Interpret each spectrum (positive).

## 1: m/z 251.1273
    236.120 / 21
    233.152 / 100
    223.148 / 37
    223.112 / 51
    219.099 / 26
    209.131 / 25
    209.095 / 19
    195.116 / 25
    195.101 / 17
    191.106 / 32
Composition C14H19O4+; not identified further. A better scan would help confirm this. Eluted at 9.1 min.

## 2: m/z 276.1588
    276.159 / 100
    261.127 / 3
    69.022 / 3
Best ion formula, uncertain: C16H22NO3+. A better scan would help confirm this. Eluted at 9.2 min.

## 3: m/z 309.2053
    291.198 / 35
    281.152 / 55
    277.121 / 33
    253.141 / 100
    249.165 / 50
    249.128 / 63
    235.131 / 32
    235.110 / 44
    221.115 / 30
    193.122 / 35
Composition C18H29O4+; not identified further. Eluted at 9.2 min.

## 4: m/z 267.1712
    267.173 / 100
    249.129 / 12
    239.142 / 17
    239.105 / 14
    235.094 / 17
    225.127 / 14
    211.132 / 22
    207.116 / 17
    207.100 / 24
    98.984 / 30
Formula: undetermined. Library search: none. Eluted at 9.4 min.

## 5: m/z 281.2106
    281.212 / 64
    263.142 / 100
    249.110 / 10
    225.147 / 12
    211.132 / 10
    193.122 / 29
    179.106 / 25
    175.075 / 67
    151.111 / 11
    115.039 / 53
Composition C17H29O3+; not identified further. Eluted at 9.4 min.

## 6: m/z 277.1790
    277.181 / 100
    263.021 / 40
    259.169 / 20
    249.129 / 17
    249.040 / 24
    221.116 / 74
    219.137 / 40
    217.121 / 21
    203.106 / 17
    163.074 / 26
Composition C17H25O3+; not identified further. A better scan would help confirm this. Eluted at 9.6 min.

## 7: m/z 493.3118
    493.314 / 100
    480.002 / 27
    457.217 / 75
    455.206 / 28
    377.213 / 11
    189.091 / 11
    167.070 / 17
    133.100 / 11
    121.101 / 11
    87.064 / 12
Composition C26H46NaO7+; not identified further. Another ion of the same compound would help confirm this. Eluted at 9.6 min.

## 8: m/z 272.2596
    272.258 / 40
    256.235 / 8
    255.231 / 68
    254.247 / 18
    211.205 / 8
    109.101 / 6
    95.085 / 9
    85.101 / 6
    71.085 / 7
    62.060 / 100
By mass alone: 85.101 C6H13+, 71.085 C5H11+, 62.060 C2H8NO+. Formula: undetermined. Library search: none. Eluted at 9.7 min.

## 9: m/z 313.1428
    149.023 / 64 (C8H5O3+)
    91.054 / 100 (C7H7+)
[M+H]+ of C19H20O4; probably Benzyl butyl phthalate, CCCCOC(=O)c1ccccc1C(=O)OCc1ccccc1 or a near isomer. Confidence 0.81. Eluted at 9.7 min.
Possible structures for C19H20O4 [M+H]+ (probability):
- 81% Benzyl butyl phthalate, CCCCOC(=O)c1ccccc1C(=O)OCc1ccccc1
- 19% other

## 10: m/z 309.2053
    281.210 / 38 (C17H29O3+ loss of CO)
    277.179 / 48 (C17H25O3+ loss of CH4O)
    253.142 / 29 (C14H21O4+ loss of C4H8)
    249.184 / 55 (C16H25O2+ loss of C2H4O2)
    221.116 / 57 (C13H17O3+ loss of C5H12O)
    197.080 / 24 (C10H13O4+)
    193.121 / 100 (C12H17O2+)
    179.106 / 27 (C11H15O2+)
    165.054 / 25 (C9H9O3+)
    115.038 / 38 (C5H7O3+)
Ion C18H29O4+, likely [M+H]+ of C18H28O4; structure open. Confidence 0.75. Eluted at 9.9 min.

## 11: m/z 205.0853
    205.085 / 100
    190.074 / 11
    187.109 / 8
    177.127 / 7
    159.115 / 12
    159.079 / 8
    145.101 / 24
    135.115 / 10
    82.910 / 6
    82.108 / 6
Composition C12H13O3+; not identified further. A better scan would help confirm this. Eluted at 9.9 min.

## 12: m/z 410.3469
    239.148 / 38 (C10H23O6+)
    195.122 / 11 (C8H19O5+)
    177.112 / 16
    151.096 / 12 (C6H15O4+)
    133.085 / 99
    107.070 / 9 (C4H11O3+)
    89.059 / 100
    85.101 / 15 (C6H13+)
    71.085 / 13 (C5H11+)
    57.070 / 6 (C4H9+)
Tentatively 2-[2-[2-[2-(2-undecoxyethoxy)ethoxy]ethoxy]ethoxy]ethanol, CCCCCCCCCCCOCCOCCOCCOCCOCCO or a related isomer (C21H44O6, [M+NH4]+). Likely class: Organooxygen compounds. Confidence 0.65. Eluted at 9.9 min.
Possible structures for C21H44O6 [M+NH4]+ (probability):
- 65% 2-[2-[2-[2-(2-undecoxyethoxy)ethoxy]ethoxy]ethoxy]ethanol, CCCCCCCCCCCOCCOCCOCCOCCOCCO
- 5% CC(C)CCCCCCCCOCCOCCOCCOCCOCCO
- 30% other

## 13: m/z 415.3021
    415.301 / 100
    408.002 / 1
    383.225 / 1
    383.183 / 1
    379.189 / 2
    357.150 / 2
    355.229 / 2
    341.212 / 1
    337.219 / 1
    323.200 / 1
Composition C21H44NaO6+; not identified further. Another ion of the same compound would help confirm this. Eluted at 9.9 min.

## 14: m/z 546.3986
    291.231 / 75 (C19H31O2+)
    247.205 / 54 (C17H27O+)
    209.116 / 18 (C12H17O3+)
    177.112 / 19
    165.090 / 38 (C10H13O2+)
    147.080 / 17 (C10H11O+)
    133.085 / 100
    121.064 / 36 (C8H9O+)
    89.059 / 89
    71.085 / 15 (C5H11+)
Tentatively CCCCCCCCCc1ccc(OCCOCCOCCOCCOCCOCCOCCO)cc1 or a related isomer (C29H52O8, [M+NH4]+). Confidence 0.52. Eluted at 10.0 min.
Possible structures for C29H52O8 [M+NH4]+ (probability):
- 22% CCCCCCCCCc1ccc(OCCOCCOCCOCCOCCOCCOCCO)cc1
- 18% CCCCCCC(C)(C)c1ccc(OCCOCCOCCOCCOCCOCCOCCO)cc1
- 60% other

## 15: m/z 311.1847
    255.122 / 16 (C13H19O5+ loss of C4H8)
    237.111 / 100 (C13H17O4+ loss of C4H10O)
    209.117 / 54 (C12H17O3+)
Ion C17H27O5+, likely [M+H]+ of C17H26O5; structure open. Confidence 0.83. Eluted at 10.0 min.

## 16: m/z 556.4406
    552.003 / 6
    525.248 / 5
    432.884 / 6
    214.169 / 5
    177.112 / 22 (C8H17O4+)
    153.167 / 5
    133.085 / 100 (C6H13O3+)
    130.084 / 5
    107.070 / 7 (C4H11O3+)
    89.059 / 79 (C4H9O2+)
[M+NH4]+ of C28H58O9; probably Octaethylene glycol monododecyl ether, CCCCCCCCCCCCOCCOCCOCCOCCOCCOCCOCCOCCO or a near isomer. Likely class: Organooxygen compounds. Confidence 0.75. Eluted at 10.1 min.
Possible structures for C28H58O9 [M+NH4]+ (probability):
- 75% Octaethylene glycol monododecyl ether, CCCCCCCCCCCCOCCOCCOCCOCCOCCOCCOCCOCCO
- 25% other

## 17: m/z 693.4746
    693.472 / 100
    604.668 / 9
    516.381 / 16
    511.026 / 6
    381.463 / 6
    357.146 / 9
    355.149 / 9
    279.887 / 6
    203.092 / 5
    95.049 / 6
Best ion formula, uncertain: C34H70NaO12+. Another ion of the same compound would help confirm this. Eluted at 10.1 min.

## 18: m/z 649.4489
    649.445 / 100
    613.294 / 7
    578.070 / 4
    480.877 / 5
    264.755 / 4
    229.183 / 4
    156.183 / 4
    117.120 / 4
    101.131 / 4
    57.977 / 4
Composition C32H66NaO11+; not identified further. Another ion of the same compound would help confirm this. Eluted at 10.2 min.

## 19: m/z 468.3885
    283.175 / 16 (C12H27O7+)
    239.149 / 6
    195.123 / 6 (C8H19O5+)
    177.112 / 21
    133.085 / 83
    107.070 / 8 (C4H11O3+)
    89.059 / 100
    85.101 / 14 (C6H13+)
    71.085 / 15 (C5H11+)
    57.070 / 7 (C4H9+)
Ion C24H54NO7+, likely [M+NH4]+ of C24H50O7; structure open. Confidence 0.81. Eluted at 10.3 min.
Possible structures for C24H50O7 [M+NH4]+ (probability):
- 31% Hexaethylene glycol monododecyl ether, CCCCCCCCCCCCOCCOCCOCCOCCOCCOCCO
- 5% CCCCCCCCCCC(C)OCCOCCOCCOCCOCCOCCO (in silico)
- 64% other

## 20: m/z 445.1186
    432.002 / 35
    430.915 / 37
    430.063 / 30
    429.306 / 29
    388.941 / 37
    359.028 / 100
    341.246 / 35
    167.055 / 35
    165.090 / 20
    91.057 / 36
Best ion formula, uncertain: C20H26KN2O5S+. A better scan would help confirm this. Eluted at 10.3 min.

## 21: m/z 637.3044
    581.241 / 100 (C29H43O8P2+ loss of C4H8)
    525.178 / 73 (C25H35O8P2+)
    469.120 / 13
    393.085 / 42 (C15H23O8P2+)
    337.022 / 27 (C11H15O8P2+)
    295.108 / 4 (C15H20O4P+)
    239.045 / 5 (C11H12O4P+)
    147.115 / 6
[M+H]+ of C33H50O8P2; best candidate, uncertain: CC(C)(C)c1ccc(OP2(=O)OCC3(CO2)COP(=O)(Oc2ccc(C(C)(C)C)cc2C(C)(C)C)OC3)c(C(C)(C)C)c1. A better scan would help confirm this. Confidence 0.60. Eluted at 10.6 min.
Possible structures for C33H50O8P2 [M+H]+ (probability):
- 60% CC(C)(C)c1ccc(OP2(=O)OCC3(CO2)COP(=O)(Oc2ccc(C(C)(C)C)cc2C(C)(C)C)OC3)c(C(C)(C)C)c1
- 40% other

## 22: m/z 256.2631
    256.263 / 100 (C16H34NO+ (precursor))
    102.091 / 1 (C5H12NO+)
    88.075 / 1 (C4H10NO+)
Ion C16H34NO+, likely [M+H]+ of C16H33NO; structure open. Confidence 0.89. Eluted at 10.7 min.
Possible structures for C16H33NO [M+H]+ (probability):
- 30% Palmitamide, CCCCCCCCCCCCCCCC(N)=O
- 6% N-methylpentadecanamide, CCCCCCCCCCCCCCC(=O)NC
- 3% N-tetradecylacetamide, CCCCCCCCCCCCCCNC(C)=O
- 61% other

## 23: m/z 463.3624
    440.154 / 8
    290.918 / 8
    276.903 / 11
    274.903 / 14
    269.248 / 9
    269.022 / 8
    204.118 / 7
    181.224 / 8
    106.038 / 7
    87.043 / 100 (C4H7O2+)
Best ion formula, uncertain: C25H51O7+. A better scan would help confirm this. Confidence 0.81. Eluted at 10.7 min.

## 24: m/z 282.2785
    282.279 / 100 (C18H36NO+ (precursor))
    265.252 / 28 (C18H33O+ loss of NH3)
    247.242 / 33 (C18H31+ loss of H2O + NH3)
    149.132 / 12 (C11H17+)
    135.116 / 12 (C10H15+)
    128.107 / 11 (C7H14NO+)
    114.091 / 14 (C6H12NO+)
    111.116 / 12 (C8H15+)
    97.101 / 20 (C7H13+)
    83.085 / 14 (C6H11+)
Tentatively the lipid FA 18:1 amide (C18H35NO, [M+H]+). Confidence 0.51. Eluted at 10.7 min.

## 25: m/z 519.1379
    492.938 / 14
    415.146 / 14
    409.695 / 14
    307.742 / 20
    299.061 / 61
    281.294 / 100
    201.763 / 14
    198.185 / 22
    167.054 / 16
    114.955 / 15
Reads as siloxane background ion. A better scan would help confirm this. Confidence 0.93. Eluted at 10.8 min.

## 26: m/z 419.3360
    408.002 / 6
    149.023 / 37
    87.044 / 100 (C4H7O2+)
    85.101 / 20 (C6H13+)
    71.085 / 23 (C5H11+)
    57.070 / 8 (C4H9+)
Ion C23H47O6+, likely [M+H]+ of C23H46O6; structure open. Confidence 0.85. Eluted at 10.8 min.
Possible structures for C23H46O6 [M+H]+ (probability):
- 26% 2-[2-[2-(2-tridecoxyethoxy)ethoxy]ethoxy]ethyl acetate, CCCCCCCCCCCCCOCCOCCOCCOCCOC(C)=O
- 3% CCCCOCCOCCOCCOCCCC(=O)OCCC(C)CC(C)(C)C
- 71% other

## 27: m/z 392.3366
    392.332 / 6 (C21H46NO5+ (precursor))
    322.127 / 15
    252.049 / 16
    251.046 / 15
    87.044 / 100 (C4H7O2+)
    85.101 / 6 (C6H13+)
    71.085 / 7 (C5H11+)
Tentatively 2-[2-(2-tridecoxyethoxy)ethoxy]ethyl acetate, CCCCCCCCCCCCCOCCOCCOCCOC(C)=O or a related isomer (C21H42O5, [M+NH4]+). A better scan would help confirm this. Confidence 0.60. Eluted at 10.8 min.
Possible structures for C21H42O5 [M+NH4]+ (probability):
- 60% 2-[2-(2-tridecoxyethoxy)ethoxy]ethyl acetate, CCCCCCCCCCCCCOCCOCCOCCOC(C)=O
- 40% other

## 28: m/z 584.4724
    177.111 / 24 (C8H17O4+)
    133.085 / 92 (C6H13O3+)
    117.090 / 8 (C6H13O2+)
    107.070 / 10 (C4H11O3+)
    89.059 / 100 (C4H9O2+)
    87.043 / 9 (C4H7O2+)
    85.101 / 17 (C6H13+)
    73.064 / 5 (C4H9O+)
    71.085 / 19 (C5H11+)
    57.069 / 9 (C4H9+)
Tentatively CCCCCCCCCCCCCCOCCOCCOCCOCCOCCOCCOCCOCCO or a related isomer (C30H62O9, [M+NH4]+). Likely class: Organooxygen compounds. Confidence 0.56. Eluted at 10.8 min.
Possible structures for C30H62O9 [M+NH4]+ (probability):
- 56% CCCCCCCCCCCCCCOCCOCCOCCOCCOCCOCCOCCOCCO
- 44% other

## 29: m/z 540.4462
    327.201 / 10 (C14H31O8+)
    177.112 / 30
    133.085 / 87
    107.069 / 8 (C4H11O3+)
    89.059 / 100
    88.047 / 9
    87.044 / 41 (C4H7O2+)
    85.101 / 20 (C6H13+)
    71.085 / 21 (C5H11+)
    57.070 / 8 (C4H9+)
Tentatively CCCCCCCCCCCCCCOCCOCCOCCOCCOCCOCCOCCO or a related isomer (C28H58O8, [M+NH4]+). Confidence 0.57. Eluted at 10.8 min.
Possible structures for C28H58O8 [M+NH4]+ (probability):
- 57% CCCCCCCCCCCCCCOCCOCCOCCOCCOCCOCCOCCO
- 43% other

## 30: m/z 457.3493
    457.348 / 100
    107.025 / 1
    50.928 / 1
Composition C24H50NaO6+; not identified further. Another ion of the same compound would help confirm this. Eluted at 10.9 min.

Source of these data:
Source given for the study: environmental samples
Acquired on: Q Exactive
Material: deep seawater dissolved organic matter
Setting: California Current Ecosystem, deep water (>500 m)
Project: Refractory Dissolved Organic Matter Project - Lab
Keywords: dissolved organic matter
MassIVE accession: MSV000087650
